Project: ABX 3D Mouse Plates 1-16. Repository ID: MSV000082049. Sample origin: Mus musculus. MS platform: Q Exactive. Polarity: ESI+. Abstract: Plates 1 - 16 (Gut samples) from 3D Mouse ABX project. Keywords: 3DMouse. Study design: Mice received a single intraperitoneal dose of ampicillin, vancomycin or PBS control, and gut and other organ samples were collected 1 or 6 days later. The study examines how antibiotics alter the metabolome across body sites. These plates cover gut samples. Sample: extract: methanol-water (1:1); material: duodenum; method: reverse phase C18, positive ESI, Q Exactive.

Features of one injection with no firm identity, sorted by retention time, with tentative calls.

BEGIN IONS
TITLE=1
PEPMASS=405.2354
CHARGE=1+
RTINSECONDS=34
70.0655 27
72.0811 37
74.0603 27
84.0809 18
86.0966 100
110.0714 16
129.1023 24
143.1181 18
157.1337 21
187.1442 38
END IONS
Best ion formula, uncertain: C17H33N4O7+. Estimated probability 0.68.
Annotated peaks: m/z 187.1442 C9H19N2O2+; m/z 157.1337 C8H17N2O+; m/z 143.1181 C7H15N2O+; m/z 110.0714 C5H8N3+; m/z 86.0966 C5H12N+; m/z 84.0809 C5H10N+; m/z 74.0603 C3H8NO+; m/z 72.0811 C4H10N+; m/z 70.0655 C4H8N+

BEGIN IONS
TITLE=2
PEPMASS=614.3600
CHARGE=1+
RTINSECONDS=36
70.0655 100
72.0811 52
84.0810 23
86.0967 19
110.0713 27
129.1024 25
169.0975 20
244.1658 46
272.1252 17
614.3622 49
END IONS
Low-mass fragments fit 169.0975 C8H13N2O2+, 110.0713 C5H8N3+, 86.0967 C5H12N+, 84.0810 C5H10N+, 72.0811 C4H10N+, 70.0655 C4H8N+. Formula: undetermined. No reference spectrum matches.

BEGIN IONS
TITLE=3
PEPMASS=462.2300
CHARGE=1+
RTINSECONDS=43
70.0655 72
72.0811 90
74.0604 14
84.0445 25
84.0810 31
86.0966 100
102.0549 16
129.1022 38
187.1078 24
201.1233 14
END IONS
Low-mass fragments fit 102.0549 C4H8NO2+, 86.0966 C5H12N+, 84.0810 C5H10N+, 84.0445 C4H6NO+, 74.0604 C3H8NO+, 72.0811 C4H10N+, 70.0655 C4H8N+. Formula: undetermined. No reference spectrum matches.

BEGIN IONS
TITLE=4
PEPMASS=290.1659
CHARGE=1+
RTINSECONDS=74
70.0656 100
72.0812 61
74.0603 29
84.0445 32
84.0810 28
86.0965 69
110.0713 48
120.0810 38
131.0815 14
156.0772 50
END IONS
Low-mass fragments fit 131.0815 C5H11N2O2+, 120.0810 C8H10N+, 110.0713 C5H8N3+, 86.0965 C5H12N+, 84.0810 C5H10N+, 84.0445 C4H6NO+, 74.0603 C3H8NO+, 72.0812 C4H10N+, 70.0656 C4H8N+. Formula: undetermined. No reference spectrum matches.

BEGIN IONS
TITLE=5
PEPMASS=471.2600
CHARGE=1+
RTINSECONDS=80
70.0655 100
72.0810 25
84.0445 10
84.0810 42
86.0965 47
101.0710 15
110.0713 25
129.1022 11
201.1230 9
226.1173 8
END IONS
Low-mass fragments fit 110.0713 C5H8N3+, 101.0710 C4H9N2O+, 86.0965 C5H12N+, 84.0810 C5H10N+, 84.0445 C4H6NO+, 72.0810 C4H10N+, 70.0655 C4H8N+. Formula candidates: C25H35N4O5+ 0.17. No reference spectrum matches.

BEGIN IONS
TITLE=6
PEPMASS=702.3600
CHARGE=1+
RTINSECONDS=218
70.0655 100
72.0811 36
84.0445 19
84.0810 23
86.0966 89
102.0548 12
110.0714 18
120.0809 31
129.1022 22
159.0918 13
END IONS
Low-mass fragments fit 159.0918 C10H11N2+, 120.0809 C8H10N+, 110.0714 C5H8N3+, 102.0548 C4H8NO2+, 86.0966 C5H12N+, 84.0810 C5H10N+, 84.0445 C4H6NO+, 72.0811 C4H10N+, 70.0655 C4H8N+. Formula candidates: C36H52N3O11+ 0.16. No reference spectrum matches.

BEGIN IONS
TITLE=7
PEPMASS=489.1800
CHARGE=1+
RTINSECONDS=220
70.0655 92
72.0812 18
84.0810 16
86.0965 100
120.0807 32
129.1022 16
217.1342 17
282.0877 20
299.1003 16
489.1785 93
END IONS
Low-mass fragments fit 120.0807 C8H10N+, 86.0965 C5H12N+, 84.0810 C5H10N+, 72.0812 C4H10N+, 70.0655 C4H8N+. Formula candidates: C23H29N4O6S+ 0.09. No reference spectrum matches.

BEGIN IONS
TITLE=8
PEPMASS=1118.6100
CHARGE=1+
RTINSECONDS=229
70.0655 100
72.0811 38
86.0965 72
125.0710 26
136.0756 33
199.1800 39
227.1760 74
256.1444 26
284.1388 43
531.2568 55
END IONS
Low-mass fragments fit 125.0710 C6H9N2O+, 86.0965 C5H12N+, 72.0811 C4H10N+, 70.0655 C4H8N+. Formula: undetermined. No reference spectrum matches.

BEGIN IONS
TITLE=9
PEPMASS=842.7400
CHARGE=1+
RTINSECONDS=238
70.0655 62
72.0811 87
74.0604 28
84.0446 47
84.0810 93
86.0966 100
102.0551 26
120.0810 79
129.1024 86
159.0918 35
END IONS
Low-mass fragments fit 159.0918 C10H11N2+, 120.0810 C8H10N+, 102.0551 C4H8NO2+, 86.0966 C5H12N+, 84.0810 C5H10N+, 84.0446 C4H6NO+, 74.0604 C3H8NO+, 72.0811 C4H10N+, 70.0655 C4H8N+. Formula: undetermined. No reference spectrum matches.

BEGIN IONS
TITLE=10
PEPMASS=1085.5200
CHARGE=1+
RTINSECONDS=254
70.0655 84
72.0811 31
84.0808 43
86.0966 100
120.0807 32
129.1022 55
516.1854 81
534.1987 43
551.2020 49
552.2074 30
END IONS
Low-mass fragments fit 120.0807 C8H10N+, 86.0966 C5H12N+, 84.0808 C5H10N+, 72.0811 C4H10N+, 70.0655 C4H8N+. Formula: undetermined. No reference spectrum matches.

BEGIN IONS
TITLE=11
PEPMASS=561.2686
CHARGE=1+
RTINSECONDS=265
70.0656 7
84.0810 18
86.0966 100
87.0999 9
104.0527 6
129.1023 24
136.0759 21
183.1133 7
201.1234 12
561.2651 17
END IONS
Low-mass fragments fit 136.0759 C8H10NO+, 86.0966 C5H12N+, 84.0810 C5H10N+, 70.0656 C4H8N+. Formula: undetermined. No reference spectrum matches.

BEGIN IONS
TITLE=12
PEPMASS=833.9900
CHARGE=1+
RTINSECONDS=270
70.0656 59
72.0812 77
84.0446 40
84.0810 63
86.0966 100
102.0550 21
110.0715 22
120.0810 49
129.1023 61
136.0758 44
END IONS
Low-mass fragments fit 136.0758 C8H10NO+, 120.0810 C8H10N+, 110.0715 C5H8N3+, 102.0550 C4H8NO2+, 86.0966 C5H12N+, 84.0810 C5H10N+, 84.0446 C4H6NO+, 72.0812 C4H10N+, 70.0656 C4H8N+. Formula: undetermined. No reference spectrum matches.

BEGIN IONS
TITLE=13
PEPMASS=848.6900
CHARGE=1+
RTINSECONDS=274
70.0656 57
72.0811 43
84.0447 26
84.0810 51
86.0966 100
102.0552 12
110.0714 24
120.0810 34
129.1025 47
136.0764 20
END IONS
Low-mass fragments fit 136.0764 C8H10NO+, 120.0810 C8H10N+, 110.0714 C5H8N3+, 102.0552 C4H8NO2+, 86.0966 C5H12N+, 84.0810 C5H10N+, 84.0447 C4H6NO+, 72.0811 C4H10N+, 70.0656 C4H8N+. Formula: undetermined. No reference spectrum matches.

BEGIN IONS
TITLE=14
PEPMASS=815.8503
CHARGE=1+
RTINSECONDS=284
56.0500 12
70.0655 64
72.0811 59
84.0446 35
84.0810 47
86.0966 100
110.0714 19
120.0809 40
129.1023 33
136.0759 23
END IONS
Low-mass fragments fit 136.0759 C8H10NO+, 120.0809 C8H10N+, 110.0714 C5H8N3+, 86.0966 C5H12N+, 84.0810 C5H10N+, 84.0446 C4H6NO+, 72.0811 C4H10N+, 70.0655 C4H8N+, 56.0500 C3H6N+. Formula: undetermined. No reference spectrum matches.

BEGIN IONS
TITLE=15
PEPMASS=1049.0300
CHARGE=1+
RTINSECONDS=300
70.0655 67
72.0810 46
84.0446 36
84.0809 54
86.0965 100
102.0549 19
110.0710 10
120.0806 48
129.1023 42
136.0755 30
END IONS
Low-mass fragments fit 120.0806 C8H10N+, 110.0710 C5H8N3+, 102.0549 C4H8NO2+, 86.0965 C5H12N+, 84.0809 C5H10N+, 84.0446 C4H6NO+, 72.0810 C4H10N+, 70.0655 C4H8N+. Formula: undetermined. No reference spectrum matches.

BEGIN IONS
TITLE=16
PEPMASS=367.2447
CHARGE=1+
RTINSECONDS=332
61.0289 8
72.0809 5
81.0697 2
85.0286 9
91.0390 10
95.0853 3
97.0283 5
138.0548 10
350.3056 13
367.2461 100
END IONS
Best ion formula, uncertain: C19H36NaO5+. This ion alone may not settle the call. Estimated probability 0.58.
Annotated peaks: m/z 367.2461 precursor; m/z 97.0283 C5H5O2+; m/z 95.0853 C7H11+; m/z 91.0390 C3H7O3+; m/z 85.0286 C4H5O2+; m/z 81.0697 C6H9+; m/z 61.0289 C2H5O2+

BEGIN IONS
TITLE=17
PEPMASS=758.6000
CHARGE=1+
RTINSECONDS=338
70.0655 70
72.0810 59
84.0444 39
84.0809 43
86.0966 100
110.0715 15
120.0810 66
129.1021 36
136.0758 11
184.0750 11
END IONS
Low-mass fragments fit 136.0758 C8H10NO+, 120.0810 C8H10N+, 110.0715 C5H8N3+, 86.0966 C5H12N+, 84.0809 C5H10N+, 84.0444 C4H6NO+, 72.0810 C4H10N+, 70.0655 C4H8N+. Formula: undetermined. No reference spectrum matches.

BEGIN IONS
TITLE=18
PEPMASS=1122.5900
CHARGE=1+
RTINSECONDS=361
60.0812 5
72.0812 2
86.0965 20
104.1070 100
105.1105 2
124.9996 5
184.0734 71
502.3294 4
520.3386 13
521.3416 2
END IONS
Low-mass fragments fit 104.1070 C5H14NO+, 86.0965 C5H12N+. Formula: undetermined. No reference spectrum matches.

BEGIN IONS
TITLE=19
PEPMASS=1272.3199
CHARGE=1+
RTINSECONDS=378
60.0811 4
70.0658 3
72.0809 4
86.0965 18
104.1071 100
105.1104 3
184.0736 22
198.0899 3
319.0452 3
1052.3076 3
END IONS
Low-mass fragments fit 104.1071 C5H14NO+, 86.0965 C5H12N+. Formula: undetermined. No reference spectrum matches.

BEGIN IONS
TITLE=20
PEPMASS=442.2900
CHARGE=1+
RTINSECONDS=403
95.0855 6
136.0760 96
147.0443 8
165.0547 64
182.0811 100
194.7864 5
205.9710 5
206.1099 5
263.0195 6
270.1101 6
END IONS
Low-mass fragments fit 136.0760 C8H10NO+, 95.0855 C7H11+. Formula: undetermined. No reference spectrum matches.

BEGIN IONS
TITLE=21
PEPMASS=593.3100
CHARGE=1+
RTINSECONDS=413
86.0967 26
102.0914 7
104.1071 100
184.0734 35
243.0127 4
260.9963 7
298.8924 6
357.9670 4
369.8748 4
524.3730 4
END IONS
Low-mass fragments fit 104.1071 C5H14NO+, 102.0914 C5H12NO+, 86.0967 C5H12N+. Formula candidates: C27H49N2O10S+ 0.18. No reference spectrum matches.
